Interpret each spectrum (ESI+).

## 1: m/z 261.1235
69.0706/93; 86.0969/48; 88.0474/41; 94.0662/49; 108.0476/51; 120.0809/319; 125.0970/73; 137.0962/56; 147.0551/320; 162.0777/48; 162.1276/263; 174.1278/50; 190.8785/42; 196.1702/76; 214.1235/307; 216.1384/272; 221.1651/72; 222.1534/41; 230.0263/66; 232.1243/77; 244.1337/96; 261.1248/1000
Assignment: Likely formula C14H16N2O3 ([M+H]+, ion C14H17N2O3+). Retention time: 567 s.
Candidates for C14H16N2O3 [M+H]+, with the chance of each: 0.38 Phetharbital, CCC1(CC)C(=O)NC(=O)N(c2ccccc2)C1=O; 0.62 something else

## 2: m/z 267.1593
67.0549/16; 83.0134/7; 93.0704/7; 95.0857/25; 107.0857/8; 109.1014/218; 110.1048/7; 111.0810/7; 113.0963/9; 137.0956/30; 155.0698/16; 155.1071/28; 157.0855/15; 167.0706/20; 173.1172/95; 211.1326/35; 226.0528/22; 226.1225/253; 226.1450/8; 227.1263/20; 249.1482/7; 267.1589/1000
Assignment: Likely formula C15H22O4 ([M+H]+, ion C15H23O4+). Retention time: 567 s.

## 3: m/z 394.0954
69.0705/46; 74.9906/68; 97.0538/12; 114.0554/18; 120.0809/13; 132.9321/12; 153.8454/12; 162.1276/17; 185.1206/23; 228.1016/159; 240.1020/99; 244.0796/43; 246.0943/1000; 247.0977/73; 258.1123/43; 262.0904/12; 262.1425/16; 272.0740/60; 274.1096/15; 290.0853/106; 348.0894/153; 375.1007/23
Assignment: Neutral losses: CH2O2 to 348.0894. Candidate ion formulas, none certain: C18H20NO7S+ (93% of fragment height). Top candidate: [M+H]+ of C18H19NO7S. Retention time: 568 s.

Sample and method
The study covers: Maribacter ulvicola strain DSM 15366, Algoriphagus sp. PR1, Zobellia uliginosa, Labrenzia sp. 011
Sample metadata: extract: SPE with methanol steps (20, 50, 100%); medium: marine broth
Data set: SPE extracts of four marine bacteria cultured in marine broth
Tags: Marine bacteria
Repository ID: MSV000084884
